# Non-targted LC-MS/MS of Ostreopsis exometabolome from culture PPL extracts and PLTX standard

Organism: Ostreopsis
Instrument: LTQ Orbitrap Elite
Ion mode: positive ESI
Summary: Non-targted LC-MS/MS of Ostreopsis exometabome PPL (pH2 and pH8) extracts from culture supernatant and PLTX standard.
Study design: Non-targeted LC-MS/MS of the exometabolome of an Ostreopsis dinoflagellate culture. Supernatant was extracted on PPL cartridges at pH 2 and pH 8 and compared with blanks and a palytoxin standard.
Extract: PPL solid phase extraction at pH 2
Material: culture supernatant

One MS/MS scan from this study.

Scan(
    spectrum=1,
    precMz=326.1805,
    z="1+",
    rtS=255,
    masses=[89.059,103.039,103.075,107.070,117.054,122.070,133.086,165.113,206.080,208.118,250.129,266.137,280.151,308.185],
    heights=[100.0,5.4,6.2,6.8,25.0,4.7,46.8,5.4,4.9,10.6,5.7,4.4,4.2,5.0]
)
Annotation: Ranked ion formulas (unconfirmed): C13H28NO8+, score 0.64. The first would be C13H24O8 as [M+NH4]+. Under C13H28NO8+: fragments: 250.129 C10H20NO6+, 208.118 C8H18NO5+, 165.113 C7H17O4+, 133.086 C6H13O3+, 117.054 C5H9O3+, 107.070 C4H11O3+, 103.075 C5H11O2+, 103.039 C4H7O3+, 89.059 C4H9O2+. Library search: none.
